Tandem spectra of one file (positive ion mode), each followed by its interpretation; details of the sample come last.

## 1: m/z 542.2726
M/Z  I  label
89.0595  100  C4H9O2+
90.0630  10
91.0639  4
133.0859  59
134.0892  9
135.0907  4
177.1124  10  C8H17O4+
239.1489  5  C10H23O6+
327.2025  19
328.2058  11  C24H26N+
329.2077  12  C16H29N2O5+
340.1888  5
371.2296  9
394.2381  9
412.2114  9  C24H30NO5+
482.2533  9
542.2740  20  C25H40N3O10+ (precursor)
-> Tentative composition C25H40N3O10+. This spectrum alone may not be enough to confirm it. Eluted at 13.6 min.

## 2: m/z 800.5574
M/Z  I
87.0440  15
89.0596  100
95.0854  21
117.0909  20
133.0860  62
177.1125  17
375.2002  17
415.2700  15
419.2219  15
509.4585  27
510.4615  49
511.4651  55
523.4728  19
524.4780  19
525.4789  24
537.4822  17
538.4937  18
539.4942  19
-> Fragments with one fitting formula: 117.0909 C6H13O2+, 95.0854 C7H11+, 89.0596 C4H9O2+, 87.0440 C4H7O2+. Often a marker: 89.0596 (polyethylene glycol unit); isomers are possible. Formula: undetermined. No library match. Eluted at 12.6 min.

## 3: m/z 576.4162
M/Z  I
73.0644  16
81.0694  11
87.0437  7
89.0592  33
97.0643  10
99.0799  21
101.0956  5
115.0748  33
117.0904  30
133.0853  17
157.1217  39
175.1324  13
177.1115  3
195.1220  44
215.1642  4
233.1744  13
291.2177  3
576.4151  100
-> Fragments with one fitting formula: 157.1217 C9H17O2+, 117.0904 C6H13O2+, 115.0748 C6H11O2+, 101.0956 C6H13O+, 99.0799 C6H11O+, 97.0643 C6H9O+, 89.0592 C4H9O2+, 87.0437 C4H7O2+, 81.0694 C6H9+, 73.0644 C4H9O+. Often a marker: 89.0592 (polyethylene glycol unit); isomers are possible. Formula: undetermined. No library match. Eluted at 12.4 min.

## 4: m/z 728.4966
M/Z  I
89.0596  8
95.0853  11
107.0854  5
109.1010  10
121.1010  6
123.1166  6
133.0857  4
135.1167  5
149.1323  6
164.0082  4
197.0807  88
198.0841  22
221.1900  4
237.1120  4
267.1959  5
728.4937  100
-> Fragments with one fitting formula: 149.1323 C11H17+, 135.1167 C10H15+, 123.1166 C9H15+, 121.1010 C9H13+, 109.1010 C8H13+, 107.0854 C8H11+, 95.0853 C7H11+, 89.0596 C4H9O2+. Formula: undetermined. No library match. Eluted at 12.2 min.

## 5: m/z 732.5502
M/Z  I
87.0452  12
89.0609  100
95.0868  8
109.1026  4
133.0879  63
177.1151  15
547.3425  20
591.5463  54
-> Tentative composition C36H78NO13+. This scan alone may not settle the call. Eluted at 13.6 min.

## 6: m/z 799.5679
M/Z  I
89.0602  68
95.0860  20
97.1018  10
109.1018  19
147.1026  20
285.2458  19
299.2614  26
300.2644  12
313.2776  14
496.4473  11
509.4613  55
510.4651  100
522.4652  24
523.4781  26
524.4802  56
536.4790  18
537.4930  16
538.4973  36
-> Formula: undetermined. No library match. Eluted at 12.4 min.

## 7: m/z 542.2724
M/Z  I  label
89.0596  100  C4H9O2+
90.0629  11
98.0599  5  C5H8NO+
133.0860  58
134.0894  9
177.1124  14  C8H17O4+
283.1761  5
327.2027  19
328.2068  10
329.2079  9
340.1904  6
371.2292  10
394.2379  13
412.2119  17  C24H30NO5+
438.2642  7
454.2589  6
482.2531  17
542.2745  31  C25H40N3O10+ (precursor)
-> Tentative composition C25H40N3O10+. This spectrum alone may not be enough to confirm it. Eluted at 12.8 min.

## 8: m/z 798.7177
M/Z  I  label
89.0589  15
95.0847  15  C7H11+
97.1004  8  C7H13+
109.1004  10  C8H13+
123.1160  6  C9H15+
133.0850  12
285.2420  18  C17H33O3+
299.2576  20  C18H35O3+
313.2730  10  C19H37O3+
327.2527  6  C19H35O4+
341.2679  7  C20H37O4+
495.4398  8  C31H59O4+
507.4400  6
509.4553  100  C32H61O4+
521.4556  17
523.4709  46  C33H63O4+
535.4710  15
537.4868  32  C34H65O4+
-> Tentative composition C48H96NO7+. Eluted at 12.6 min.

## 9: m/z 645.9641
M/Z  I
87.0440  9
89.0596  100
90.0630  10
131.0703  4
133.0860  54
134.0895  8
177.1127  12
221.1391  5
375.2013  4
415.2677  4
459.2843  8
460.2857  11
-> Fragments with one fitting formula: 89.0596 C4H9O2+, 87.0440 C4H7O2+. Often a marker: 89.0596 (polyethylene glycol unit); isomers are possible. Formula: undetermined. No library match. Eluted at 12.9 min.

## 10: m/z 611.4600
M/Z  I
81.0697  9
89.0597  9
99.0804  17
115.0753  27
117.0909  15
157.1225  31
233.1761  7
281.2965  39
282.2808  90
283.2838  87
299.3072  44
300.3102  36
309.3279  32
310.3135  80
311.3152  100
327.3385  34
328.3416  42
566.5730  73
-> Fragments with one fitting formula: 157.1225 C9H17O2+, 117.0909 C6H13O2+, 115.0753 C6H11O2+, 99.0804 C6H11O+, 89.0597 C4H9O2+, 81.0697 C6H9+. Formula: undetermined. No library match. Eluted at 12.1 min.

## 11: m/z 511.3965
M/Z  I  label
74.0304  2
81.0702  2  C6H9+
89.0593  24
90.0625  4
107.0866  2
123.0119  2
133.0851  12
283.1742  9
284.1775  6
511.3955  100  C28H56NaO6+ (precursor)
-> Ion C28H56NaO6+, likely [M+Na]+ of C28H56O6; structure open. Class: Organooxygen compounds. Another ion of the same compound would help confirm this. Eluted at 12.2 min.

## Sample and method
Sample origin: Burkholderia
Acquired on: Orbitrap ID-X
Study design: Lasso peptide biosynthetic gene clusters were expressed in heterologous hosts (Burkholderia, Escherichia coli, Streptomyces coelicolor). Cultures were grown in different media and extracted with several methods, with empty-vector strains as controls.
Preparation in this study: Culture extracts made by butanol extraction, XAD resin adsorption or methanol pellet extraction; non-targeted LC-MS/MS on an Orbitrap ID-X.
Extract: XAD resin
Medium: M9
Method: Orbitrap ID-X LC-MS/MS
Dataset: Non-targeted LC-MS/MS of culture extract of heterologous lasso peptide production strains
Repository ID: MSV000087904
